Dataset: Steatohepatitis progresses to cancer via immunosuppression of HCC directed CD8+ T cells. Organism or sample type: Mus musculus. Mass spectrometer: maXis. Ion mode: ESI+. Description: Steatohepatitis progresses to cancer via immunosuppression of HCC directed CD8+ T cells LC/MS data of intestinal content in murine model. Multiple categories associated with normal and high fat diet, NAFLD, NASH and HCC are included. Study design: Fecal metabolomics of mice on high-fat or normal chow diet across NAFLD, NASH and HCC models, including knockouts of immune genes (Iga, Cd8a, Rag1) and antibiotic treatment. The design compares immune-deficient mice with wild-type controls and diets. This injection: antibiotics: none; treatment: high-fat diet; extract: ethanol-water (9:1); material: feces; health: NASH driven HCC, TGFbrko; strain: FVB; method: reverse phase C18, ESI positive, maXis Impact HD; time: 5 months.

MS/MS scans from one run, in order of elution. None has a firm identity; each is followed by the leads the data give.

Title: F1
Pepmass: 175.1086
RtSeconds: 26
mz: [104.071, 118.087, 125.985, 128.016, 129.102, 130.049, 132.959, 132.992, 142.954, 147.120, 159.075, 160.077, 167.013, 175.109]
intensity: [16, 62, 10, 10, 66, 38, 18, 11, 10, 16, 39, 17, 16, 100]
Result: Fragments with one fitting formula: 104.071 C4H10NO2+.

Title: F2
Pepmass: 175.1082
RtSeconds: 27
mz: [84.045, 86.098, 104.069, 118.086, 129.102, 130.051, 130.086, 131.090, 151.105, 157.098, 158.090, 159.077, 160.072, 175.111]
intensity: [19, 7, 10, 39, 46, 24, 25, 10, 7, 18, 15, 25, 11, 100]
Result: Tentative formulas, best first: C7H15N2O3+ 0.57. If right, neutral C7H14N2O3, [M+H]+. If C7H15N2O3+: assigned ions: 159.077 C6H11N2O3+, 157.098 C7H13N2O2+, 130.086 C6H12NO2+, 129.102 C6H13N2O+, 118.086 C5H12NO2+, 84.045 C4H6NO+. Precursor loses H2O to 157.098, C2H7N to 130.051, CH2O2 to 129.102, C3H9NO2 to 84.045.

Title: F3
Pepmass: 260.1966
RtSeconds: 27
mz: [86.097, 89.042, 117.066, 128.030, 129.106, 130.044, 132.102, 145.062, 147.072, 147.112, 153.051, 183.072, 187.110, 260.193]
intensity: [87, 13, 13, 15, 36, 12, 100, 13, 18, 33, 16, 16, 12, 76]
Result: Fragments with one fitting formula: 117.066 C4H9N2O2+, 86.097 C5H12N+. Possible markers: 86.097 (leucine or isoleucine immonium).

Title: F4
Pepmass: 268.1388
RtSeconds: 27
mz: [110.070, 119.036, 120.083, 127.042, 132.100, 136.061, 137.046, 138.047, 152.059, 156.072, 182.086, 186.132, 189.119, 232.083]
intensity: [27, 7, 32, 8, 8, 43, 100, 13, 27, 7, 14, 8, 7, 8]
assignment: [null, "C5H3N4+", null, null, null, "C5H6N5+", "C5H5N4O+", null, "C7H8N2O2+•", null, null, null, null, null]
Result: C11H18N5O3+; most likely C11H17N5O3 as [M+H]+. No structure assigned. A better scan would help confirm this.

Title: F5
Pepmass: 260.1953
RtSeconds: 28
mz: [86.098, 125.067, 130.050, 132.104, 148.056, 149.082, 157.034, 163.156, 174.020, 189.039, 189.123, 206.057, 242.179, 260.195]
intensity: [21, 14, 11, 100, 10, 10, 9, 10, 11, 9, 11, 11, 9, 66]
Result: Tentative composition C12H26N3O3+. A better scan would help confirm this. Some main peaks are unassigned, so the spectrum may be mixed.

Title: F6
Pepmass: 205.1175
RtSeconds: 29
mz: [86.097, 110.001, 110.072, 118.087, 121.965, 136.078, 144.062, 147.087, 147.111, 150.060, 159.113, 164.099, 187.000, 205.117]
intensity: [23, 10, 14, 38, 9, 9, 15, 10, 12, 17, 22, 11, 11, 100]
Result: Tentative formulas, best first: C8H17N2O4+ 0.20. Precursor loses CH2O2 to 159.113. Fragments with one fitting formula: 118.087 C5H12NO2+, 86.097 C5H12N+. Possible markers: 86.097 (leucine or isoleucine immonium).

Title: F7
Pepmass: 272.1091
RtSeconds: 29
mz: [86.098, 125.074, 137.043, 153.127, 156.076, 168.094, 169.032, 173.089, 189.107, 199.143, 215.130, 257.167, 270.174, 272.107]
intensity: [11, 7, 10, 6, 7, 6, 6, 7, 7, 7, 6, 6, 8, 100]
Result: Unknown.

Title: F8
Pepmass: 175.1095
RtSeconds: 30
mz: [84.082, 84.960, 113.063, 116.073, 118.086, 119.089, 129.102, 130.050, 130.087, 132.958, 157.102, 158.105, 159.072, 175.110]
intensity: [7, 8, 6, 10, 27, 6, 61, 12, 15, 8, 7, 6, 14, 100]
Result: Fragments with one fitting formula: 130.087 C6H12NO2+, 130.050 C5H8NO3+.

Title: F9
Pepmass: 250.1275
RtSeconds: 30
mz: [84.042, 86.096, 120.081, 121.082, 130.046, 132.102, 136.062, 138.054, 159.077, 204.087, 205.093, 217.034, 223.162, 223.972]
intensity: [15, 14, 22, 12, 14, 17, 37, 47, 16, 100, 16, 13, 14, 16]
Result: C10H20NO6+; most likely C10H19NO6 as [M+H]+. No structure assigned.

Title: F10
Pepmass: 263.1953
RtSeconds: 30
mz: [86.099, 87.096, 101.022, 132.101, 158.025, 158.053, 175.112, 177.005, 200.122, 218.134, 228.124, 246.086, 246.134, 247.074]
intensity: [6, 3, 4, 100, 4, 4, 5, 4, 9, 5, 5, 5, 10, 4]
assignment: [null, null, null, "C6H14NO2+", null, null, null, null, null, null, null, null, null, null]
Result: Tentative composition C12H27N2O4+.

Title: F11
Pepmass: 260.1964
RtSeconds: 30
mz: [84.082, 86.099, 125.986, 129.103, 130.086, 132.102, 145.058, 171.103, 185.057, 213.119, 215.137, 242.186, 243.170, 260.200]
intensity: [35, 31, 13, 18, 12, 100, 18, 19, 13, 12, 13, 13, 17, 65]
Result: Precursor loses NH3 to 243.170, H2O to 242.186. Fragments with one fitting formula: 129.103 C6H13N2O+.

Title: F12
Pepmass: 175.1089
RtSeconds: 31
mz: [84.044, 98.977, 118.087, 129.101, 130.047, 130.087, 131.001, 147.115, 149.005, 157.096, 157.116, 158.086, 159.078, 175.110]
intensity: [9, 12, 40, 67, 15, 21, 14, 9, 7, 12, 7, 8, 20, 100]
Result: Precursor loses CO to 147.115. Fragments with one fitting formula: 130.087 C6H12NO2+, 118.087 C5H12NO2+, 84.044 C4H6NO+.

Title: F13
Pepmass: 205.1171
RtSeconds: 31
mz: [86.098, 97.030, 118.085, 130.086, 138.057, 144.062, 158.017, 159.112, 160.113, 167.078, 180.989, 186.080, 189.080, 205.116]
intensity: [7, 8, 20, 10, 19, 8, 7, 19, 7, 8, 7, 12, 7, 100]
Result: Precursor loses CH2O2 to 159.112, C2H5NO2 to 130.086. Fragments with one fitting formula: 118.085 C5H12NO2+.

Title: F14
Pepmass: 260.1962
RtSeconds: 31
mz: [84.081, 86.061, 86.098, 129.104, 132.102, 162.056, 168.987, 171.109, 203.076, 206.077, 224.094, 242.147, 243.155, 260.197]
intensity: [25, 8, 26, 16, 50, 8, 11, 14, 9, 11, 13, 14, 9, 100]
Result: The ion is C12H26N3O3+. A better scan would help confirm this.

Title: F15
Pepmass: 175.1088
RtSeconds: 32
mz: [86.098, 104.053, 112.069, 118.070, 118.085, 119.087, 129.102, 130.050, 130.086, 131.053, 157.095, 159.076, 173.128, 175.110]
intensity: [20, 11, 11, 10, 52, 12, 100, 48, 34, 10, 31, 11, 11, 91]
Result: Fragments with one fitting formula: 130.050 C5H8NO3+.

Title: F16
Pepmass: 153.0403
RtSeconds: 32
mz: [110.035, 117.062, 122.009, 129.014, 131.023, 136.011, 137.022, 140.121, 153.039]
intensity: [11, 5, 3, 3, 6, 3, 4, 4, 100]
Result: Precursor loses HNCO to 110.035. Fragments with one fitting formula: 110.035 C4H4N3O+.

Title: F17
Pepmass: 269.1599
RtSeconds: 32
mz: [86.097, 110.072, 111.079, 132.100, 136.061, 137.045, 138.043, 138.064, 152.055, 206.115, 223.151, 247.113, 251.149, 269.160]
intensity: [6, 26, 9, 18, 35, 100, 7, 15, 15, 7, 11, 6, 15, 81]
assignment: ["C5H12N+", "C5H8N3+", null, null, null, "C5H5N4O+", null, null, null, null, null, null, "C12H19N4O2+ (H2O lost)", "C12H21N4O3+ (precursor)"]
Result: C12H21N4O3+; most likely C12H20N4O3 as [M+H]+. No structure assigned. A better scan would help confirm this.
Possible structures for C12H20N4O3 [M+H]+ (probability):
Histidinyl-Leucine, CC(C)CC(NC(=O)C(N)Cc1c[nH]cn1)C(=O)O (16%)
Histidinyl-Isoleucine, CCC(C)C(NC(=O)C(N)Cc1c[nH]cn1)C(=O)O (10%)
CC(C)CC(NC(=O)C(N)Cn1cccn1)C(=O)O (in silico) (3%)
something else (71%)

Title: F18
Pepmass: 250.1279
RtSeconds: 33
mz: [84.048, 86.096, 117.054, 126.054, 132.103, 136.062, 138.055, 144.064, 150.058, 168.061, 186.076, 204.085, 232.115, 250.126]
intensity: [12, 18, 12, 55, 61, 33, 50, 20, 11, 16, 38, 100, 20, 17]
assignment: [null, "C5H12N+", "C5H9O3+", "C6H8NO2+", "C6H14NO2+", null, "C7H8NO2+", null, null, null, "C8H12NO4+ (C2H8O2 lost)", null, null, "C10H20NO6+ (precursor)"]
Result: Tentative composition C10H20NO6+.
Possible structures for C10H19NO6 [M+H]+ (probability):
CCOC1OC(CO)C(O)C(O)C1NC(C)=O (31%)
COC1OC(CO)C(O)C(OC)C1NC(C)=O (5%)
CCOC1C(O)C(CO)OC(O)C1NC(C)=O (in silico) (3%)
something else (61%)

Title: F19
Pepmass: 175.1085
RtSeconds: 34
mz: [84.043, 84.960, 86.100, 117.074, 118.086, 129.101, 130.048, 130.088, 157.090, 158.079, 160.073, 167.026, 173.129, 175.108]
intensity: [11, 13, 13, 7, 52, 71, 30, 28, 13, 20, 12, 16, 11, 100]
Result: The ion is C7H15N2O3+. A better scan would help confirm this.

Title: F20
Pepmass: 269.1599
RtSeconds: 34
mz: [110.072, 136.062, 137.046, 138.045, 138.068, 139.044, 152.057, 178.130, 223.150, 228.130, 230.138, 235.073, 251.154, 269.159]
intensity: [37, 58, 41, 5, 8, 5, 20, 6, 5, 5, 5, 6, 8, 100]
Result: No confident match or formula.

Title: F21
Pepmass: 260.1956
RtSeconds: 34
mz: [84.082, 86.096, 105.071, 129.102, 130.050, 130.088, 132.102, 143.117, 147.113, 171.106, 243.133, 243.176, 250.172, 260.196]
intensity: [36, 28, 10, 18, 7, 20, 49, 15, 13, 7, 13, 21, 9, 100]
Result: Tentative composition C12H26N3O3+.

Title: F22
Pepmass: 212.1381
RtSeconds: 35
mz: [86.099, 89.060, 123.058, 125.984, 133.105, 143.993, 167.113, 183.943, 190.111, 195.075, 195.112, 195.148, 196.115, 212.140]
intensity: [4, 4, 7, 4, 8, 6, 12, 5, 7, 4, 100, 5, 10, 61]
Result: The ion is C10H18N3O2+. A better scan would help confirm this.

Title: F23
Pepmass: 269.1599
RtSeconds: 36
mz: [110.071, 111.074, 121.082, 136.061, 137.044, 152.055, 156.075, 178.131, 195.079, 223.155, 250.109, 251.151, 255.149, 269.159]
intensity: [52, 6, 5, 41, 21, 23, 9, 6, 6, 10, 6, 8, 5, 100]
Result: Precursor loses H2O to 251.151, CH2O2 to 223.155.

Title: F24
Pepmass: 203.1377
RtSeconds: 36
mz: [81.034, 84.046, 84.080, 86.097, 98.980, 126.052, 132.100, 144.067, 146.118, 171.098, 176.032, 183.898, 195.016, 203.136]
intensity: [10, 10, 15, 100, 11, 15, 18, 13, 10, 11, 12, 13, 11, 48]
assignment: ["C5H5O+", null, "C5H10N+", "C5H12N+", null, null, null, null, "C7H16NO2+ (C2H3NO lost)", null, null, null, null, null]
Result: Tentative composition C9H19N2O3+. Class: Carboxylic acids and derivatives.

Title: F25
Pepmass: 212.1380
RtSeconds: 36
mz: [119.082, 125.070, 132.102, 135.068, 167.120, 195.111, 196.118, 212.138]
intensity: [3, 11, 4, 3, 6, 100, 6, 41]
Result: The ion is C10H18N3O2+. A better scan would help confirm this.

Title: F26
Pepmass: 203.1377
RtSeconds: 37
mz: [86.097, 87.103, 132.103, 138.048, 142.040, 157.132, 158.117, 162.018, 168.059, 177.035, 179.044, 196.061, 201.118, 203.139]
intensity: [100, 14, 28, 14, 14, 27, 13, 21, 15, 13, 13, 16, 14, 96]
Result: C9H19N2O3+; most likely C9H18N2O3 as [M+H]+. No structure assigned.

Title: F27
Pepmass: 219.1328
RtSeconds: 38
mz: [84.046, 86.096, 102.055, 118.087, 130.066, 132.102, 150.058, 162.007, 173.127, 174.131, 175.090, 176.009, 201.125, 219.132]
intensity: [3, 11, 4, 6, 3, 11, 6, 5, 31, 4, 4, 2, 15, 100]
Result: Fragments with one fitting formula: 118.087 C5H12NO2+, 102.055 C4H8NO2+, 86.096 C5H12N+. Possible markers: 86.096 (leucine or isoleucine immonium).

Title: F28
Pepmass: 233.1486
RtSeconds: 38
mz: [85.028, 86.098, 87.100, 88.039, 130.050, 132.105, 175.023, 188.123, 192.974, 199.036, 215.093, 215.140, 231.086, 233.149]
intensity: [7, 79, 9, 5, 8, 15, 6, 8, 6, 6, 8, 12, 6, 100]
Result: Tentative composition C10H21N2O4+.

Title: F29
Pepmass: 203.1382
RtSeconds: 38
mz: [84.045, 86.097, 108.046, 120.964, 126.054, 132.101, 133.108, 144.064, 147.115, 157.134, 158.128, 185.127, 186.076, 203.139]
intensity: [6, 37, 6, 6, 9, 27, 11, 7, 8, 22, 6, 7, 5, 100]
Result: C9H19N2O3+; most likely C9H18N2O3 as [M+H]+. No structure assigned.
